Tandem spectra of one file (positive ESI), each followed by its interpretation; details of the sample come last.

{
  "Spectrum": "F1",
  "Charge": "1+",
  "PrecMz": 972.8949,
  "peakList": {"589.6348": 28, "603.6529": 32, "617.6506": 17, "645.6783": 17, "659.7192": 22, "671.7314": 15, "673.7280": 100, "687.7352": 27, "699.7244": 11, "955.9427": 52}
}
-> Ion formula probably C62H118NO6+. A better scan would help confirm this. Retention time: 72.9 min.

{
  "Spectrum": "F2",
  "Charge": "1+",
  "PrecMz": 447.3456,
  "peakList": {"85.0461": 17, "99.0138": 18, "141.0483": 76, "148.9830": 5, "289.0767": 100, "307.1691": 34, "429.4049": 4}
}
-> Ion formula probably C28H47O4+. A better scan would help confirm this. Some main peaks are unassigned, so the spectrum may be mixed. Retention time: 73.2 min.

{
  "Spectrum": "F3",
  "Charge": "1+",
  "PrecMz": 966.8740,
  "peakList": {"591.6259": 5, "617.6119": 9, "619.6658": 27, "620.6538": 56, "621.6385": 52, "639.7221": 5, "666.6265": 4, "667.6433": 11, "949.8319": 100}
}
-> Ion formula probably C63H114NO5+. What was isolated is the M+2 isotope of that ion. Retention time: 72.8 min.

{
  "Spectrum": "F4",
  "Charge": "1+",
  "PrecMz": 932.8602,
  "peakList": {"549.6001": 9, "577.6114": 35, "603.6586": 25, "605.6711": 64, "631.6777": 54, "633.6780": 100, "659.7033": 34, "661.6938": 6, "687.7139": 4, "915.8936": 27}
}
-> The ion is C59H114NO6+. A better scan would help confirm this. Retention time: 72.6 min.

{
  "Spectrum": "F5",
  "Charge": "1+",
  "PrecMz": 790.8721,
  "peakList": {"184.0733": 1, "506.5664": [1, "C35H72N+"], "520.5821": [1, "C36H74N+"], "534.5972": [11, "C37H76N+"], "535.6005": 4, "538.5921": [1, "C36H76NO+"], "562.6283": [1, "C39H80N+"], "772.8636": [4, "C54H110N+ (H2O lost)"], "773.8680": 2, "790.8732": [100, "C54H112NO+ precursor"]}
}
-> Tentatively N,N-dioctadecyloctadecan-1-amine oxide, CCCCCCCCCCCCCCCCCC[N+]([O-])(CCCCCCCCCCCCCCCCCC)CCCCCCCCCCCCCCCCCC or a related isomer (C54H111NO, [M+H]+). Retention time: 72.7 min.
Structure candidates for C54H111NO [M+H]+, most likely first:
- N,N-dioctadecyloctadecan-1-amine oxide, CCCCCCCCCCCCCCCCCC[N+]([O-])(CCCCCCCCCCCCCCCCCC)CCCCCCCCCCCCCCCCCC (0.60)
- something else (0.40)

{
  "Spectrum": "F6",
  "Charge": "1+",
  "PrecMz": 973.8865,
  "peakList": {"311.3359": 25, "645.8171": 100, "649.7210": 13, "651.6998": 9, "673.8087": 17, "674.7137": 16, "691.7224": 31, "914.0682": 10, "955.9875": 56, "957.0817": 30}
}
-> Ion formula probably C61H117N2O6+. This ion alone may not settle the call. Retention time: 72.7 min.

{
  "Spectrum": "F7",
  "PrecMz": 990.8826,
  "peakList": {"645.7272": [100, "C46H93+"], "651.6703": 8, "691.7305": [13, "C47H95O2+"], "705.7512": 6, "707.7887": 7, "733.7137": 6, "972.9939": 13, "973.9755": 57}
}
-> Ion formula probably C65H116NO5+. Retention time: 72.8 min.

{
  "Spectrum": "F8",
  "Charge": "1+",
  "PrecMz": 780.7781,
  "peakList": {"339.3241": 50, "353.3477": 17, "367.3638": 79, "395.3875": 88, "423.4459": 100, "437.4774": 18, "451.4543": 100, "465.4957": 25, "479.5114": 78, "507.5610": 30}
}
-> Ion formula probably C50H102NO4+. A better scan would help confirm this. Retention time: 73.2 min.

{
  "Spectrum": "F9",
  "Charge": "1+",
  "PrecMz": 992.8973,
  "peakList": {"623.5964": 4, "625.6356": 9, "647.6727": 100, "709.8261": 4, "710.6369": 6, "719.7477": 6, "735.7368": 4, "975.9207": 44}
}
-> Ion formula probably C65H118NO5+. A better scan would help confirm this. Retention time: 73.3 min.

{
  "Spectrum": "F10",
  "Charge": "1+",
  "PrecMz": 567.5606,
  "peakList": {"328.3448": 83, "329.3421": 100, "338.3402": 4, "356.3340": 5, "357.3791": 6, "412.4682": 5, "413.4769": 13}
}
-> Ion formula probably C39H71N2+. A better scan would help confirm this. Some main peaks are unassigned, so the spectrum may be mixed. Retention time: 73.2 min.

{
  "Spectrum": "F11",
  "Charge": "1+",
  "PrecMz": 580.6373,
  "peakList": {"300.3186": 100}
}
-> The ion is C39H82NO+. A better scan would help confirm this. Some main peaks are unassigned, so the spectrum may be mixed. Retention time: 73.3 min.

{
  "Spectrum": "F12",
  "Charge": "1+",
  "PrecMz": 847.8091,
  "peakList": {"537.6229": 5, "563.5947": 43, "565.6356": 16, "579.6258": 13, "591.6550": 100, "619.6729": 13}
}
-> Ion formula probably C55H107O5+. A better scan would help confirm this. Some main peaks are unassigned, so the spectrum may be mixed. Retention time: 73.0 min.

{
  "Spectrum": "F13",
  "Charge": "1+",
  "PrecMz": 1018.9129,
  "peakList": {"651.6175": 10, "673.7207": [100, "C47H93O+"], "719.7776": 12, "1001.8852": [52, "C67H117O5+ (NH3 lost)"]}
}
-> Ion formula probably C67H120NO5+. Retention time: 73.3 min.

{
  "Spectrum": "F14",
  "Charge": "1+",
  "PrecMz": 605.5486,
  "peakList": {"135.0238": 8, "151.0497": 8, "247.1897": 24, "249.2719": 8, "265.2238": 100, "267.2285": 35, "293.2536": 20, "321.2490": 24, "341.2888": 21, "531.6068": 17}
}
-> The ion is C39H73O4+. A better scan would help confirm this. Retention time: 72.6 min.

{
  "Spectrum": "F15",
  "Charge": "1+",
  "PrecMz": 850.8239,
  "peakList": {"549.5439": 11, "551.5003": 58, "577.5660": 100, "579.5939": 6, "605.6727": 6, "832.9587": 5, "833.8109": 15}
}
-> Ion formula probably C54H108NO5+. A better scan would help confirm this. Retention time: 72.7 min.

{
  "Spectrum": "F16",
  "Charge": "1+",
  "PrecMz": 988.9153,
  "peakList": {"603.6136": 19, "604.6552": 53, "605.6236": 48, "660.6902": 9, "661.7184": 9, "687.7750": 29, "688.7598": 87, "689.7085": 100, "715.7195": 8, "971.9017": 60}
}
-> Ion formula probably C63H120NO6+. What was isolated is the M+2 isotope of that ion. Retention time: 73.1 min.

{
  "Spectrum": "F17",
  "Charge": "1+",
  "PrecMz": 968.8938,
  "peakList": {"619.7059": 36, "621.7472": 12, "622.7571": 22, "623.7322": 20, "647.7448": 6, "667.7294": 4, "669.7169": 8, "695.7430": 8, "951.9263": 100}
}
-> Ion formula probably C63H118NO5+. A better scan would help confirm this. Some main peaks are unassigned, so the spectrum may be mixed. Retention time: 73.4 min.

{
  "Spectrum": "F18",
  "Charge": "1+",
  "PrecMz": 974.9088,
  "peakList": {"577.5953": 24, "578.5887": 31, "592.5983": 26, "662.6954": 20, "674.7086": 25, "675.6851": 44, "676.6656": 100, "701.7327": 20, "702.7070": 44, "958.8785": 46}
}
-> Ion formula probably C62H120NO6+. Retention time: 73.4 min.

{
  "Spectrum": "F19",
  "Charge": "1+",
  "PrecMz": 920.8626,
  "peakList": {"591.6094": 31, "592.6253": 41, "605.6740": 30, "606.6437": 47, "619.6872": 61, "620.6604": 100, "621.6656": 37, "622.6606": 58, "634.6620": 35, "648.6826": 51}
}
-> Ion formula probably C58H114NO6+. Retention time: 72.9 min.

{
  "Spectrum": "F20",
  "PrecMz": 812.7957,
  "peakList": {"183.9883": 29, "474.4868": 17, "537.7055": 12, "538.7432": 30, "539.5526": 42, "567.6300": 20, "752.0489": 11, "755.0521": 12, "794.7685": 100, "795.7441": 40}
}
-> Ion formula probably C51H104NO5+. What was isolated is the M+2 isotope of that ion. Retention time: 72.6 min.

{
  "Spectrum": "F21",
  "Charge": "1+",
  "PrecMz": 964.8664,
  "peakList": {"619.6989": 100, "665.6771": [5, "C44H89O3+"], "679.6915": 4, "947.9203": 40}
}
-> Ion formula probably C63H114NO5+. A better scan would help confirm this. Retention time: 72.7 min.

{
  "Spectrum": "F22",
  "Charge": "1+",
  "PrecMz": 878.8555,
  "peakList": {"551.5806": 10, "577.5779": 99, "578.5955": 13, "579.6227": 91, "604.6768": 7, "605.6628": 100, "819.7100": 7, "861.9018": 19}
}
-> Ion formula probably C56H112NO5+. A better scan would help confirm this. Retention time: 73.3 min.

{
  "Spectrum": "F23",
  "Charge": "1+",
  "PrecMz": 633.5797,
  "peakList": {"95.0851": [55, "C7H11+"], "97.1008": [30, "C7H13+"], "109.1008": [41, "C8H13+"], "111.1165": [17, "C8H15+"], "121.1009": [21, "C9H13+"], "123.1165": [19, "C9H15+"], "135.1167": [22, "C10H15+"], "149.1322": [12, "C11H17+"], "265.2525": [12, "C18H33O+"], "633.5802": [100, "C41H77O4+ precursor"]}
}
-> Ion formula probably C41H77O4+. Retention time: 72.7 min.

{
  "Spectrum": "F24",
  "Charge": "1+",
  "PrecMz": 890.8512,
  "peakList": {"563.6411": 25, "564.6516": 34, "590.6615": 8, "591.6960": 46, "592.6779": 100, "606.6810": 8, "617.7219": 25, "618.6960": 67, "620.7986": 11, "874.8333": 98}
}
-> Ion formula probably C57H112NO5+. Retention time: 73.0 min.

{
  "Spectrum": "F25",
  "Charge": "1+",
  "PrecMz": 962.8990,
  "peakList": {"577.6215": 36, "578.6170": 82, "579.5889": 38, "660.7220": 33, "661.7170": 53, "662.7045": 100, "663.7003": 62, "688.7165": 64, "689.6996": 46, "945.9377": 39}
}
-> The ion is C61H118NO6+. What was isolated is the M+2 isotope of that ion. Retention time: 73.1 min.

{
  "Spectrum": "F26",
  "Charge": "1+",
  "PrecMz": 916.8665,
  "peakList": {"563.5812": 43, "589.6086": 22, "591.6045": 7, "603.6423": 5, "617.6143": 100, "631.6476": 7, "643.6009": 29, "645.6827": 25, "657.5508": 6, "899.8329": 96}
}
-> Ion formula probably C59H114NO5+. Retention time: 73.0 min.

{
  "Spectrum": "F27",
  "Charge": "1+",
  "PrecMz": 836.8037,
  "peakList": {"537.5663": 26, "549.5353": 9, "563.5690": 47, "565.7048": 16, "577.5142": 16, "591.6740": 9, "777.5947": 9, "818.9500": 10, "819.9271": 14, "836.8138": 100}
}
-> Ion formula probably C53H106NO5+. A better scan would help confirm this. Retention time: 73.0 min.

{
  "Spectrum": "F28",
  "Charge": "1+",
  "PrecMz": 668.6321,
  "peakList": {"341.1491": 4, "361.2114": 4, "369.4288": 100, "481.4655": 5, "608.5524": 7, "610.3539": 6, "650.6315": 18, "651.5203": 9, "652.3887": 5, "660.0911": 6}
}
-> The ion is C45H82NO2+. A better scan would help confirm this. Retention time: 73.3 min.

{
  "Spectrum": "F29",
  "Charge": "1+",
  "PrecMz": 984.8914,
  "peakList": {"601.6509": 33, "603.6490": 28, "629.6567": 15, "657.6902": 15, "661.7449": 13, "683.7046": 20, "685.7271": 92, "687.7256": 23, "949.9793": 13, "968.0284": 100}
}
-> Ion formula probably C63H118NO6+. Retention time: 72.7 min.

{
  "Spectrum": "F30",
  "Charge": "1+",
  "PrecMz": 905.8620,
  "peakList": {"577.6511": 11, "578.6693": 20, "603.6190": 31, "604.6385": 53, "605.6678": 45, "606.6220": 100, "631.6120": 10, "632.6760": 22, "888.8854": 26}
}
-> Ion formula probably C57H113N2O5+. A better scan would help confirm this. Retention time: 73.0 min.

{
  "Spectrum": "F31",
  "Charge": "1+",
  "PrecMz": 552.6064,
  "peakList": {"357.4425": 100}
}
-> Ion formula probably C37H78NO+. Retention time: 73.2 min.

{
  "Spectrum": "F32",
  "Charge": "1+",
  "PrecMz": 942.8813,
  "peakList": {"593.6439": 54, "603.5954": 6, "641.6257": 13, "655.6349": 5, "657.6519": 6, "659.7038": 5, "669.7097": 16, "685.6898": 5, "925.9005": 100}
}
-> Ion formula probably C61H116NO5+. A better scan would help confirm this. Some main peaks are unassigned, so the spectrum may be mixed. Retention time: 73.4 min.

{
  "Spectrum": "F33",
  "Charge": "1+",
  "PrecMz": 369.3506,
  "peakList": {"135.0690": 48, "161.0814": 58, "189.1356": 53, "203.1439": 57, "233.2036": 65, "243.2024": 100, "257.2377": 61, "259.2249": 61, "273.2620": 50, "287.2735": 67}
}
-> Ion formula probably C27H45+. A better scan would help confirm this. Some main peaks are unassigned, so the spectrum may be mixed. Retention time: 73.2 min.

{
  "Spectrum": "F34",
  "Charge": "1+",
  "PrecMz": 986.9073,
  "peakList": {"577.6199": 6, "603.6357": 55, "605.6181": 5, "631.6611": 10, "659.6877": 13, "685.7765": 5, "687.7008": [100, "C47H91O2+"], "713.7092": 6, "969.9564": 27}
}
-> Likely formula C63H116O6 ([M+NH4]+, ion C63H120NO6+). Class: Glycerolipids. A better scan would help confirm this. Retention time: 73.1 min.

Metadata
Source: Homo sapiens
Acquired on: LTQ Orbitrap Velos
Preparation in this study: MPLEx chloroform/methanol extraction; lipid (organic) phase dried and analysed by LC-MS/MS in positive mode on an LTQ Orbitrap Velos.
Treatment: mock infection
Method: lipidomics, positive mode
Material: Calu-3 2B4 cells
Time: 18 hours
Project: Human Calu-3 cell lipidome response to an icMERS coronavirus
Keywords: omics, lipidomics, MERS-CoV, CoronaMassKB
